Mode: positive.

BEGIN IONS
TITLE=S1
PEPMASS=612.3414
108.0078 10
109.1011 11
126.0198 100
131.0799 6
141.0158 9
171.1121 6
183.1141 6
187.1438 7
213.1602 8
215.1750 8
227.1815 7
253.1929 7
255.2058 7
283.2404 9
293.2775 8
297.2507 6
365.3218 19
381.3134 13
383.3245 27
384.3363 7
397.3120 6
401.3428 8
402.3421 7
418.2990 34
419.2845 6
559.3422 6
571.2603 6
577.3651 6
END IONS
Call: Low-mass fragments fit 131.0799 C5H11N2O2+, 109.1011 C8H13+. No confident formula. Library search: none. It comes off at 304 s.

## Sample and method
Source given for the study: animalia
MS platform: maXis
Preparation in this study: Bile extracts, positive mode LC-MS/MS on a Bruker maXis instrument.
Material: bile
Method: positive mode LC-MS/MS, maXis
Dataset: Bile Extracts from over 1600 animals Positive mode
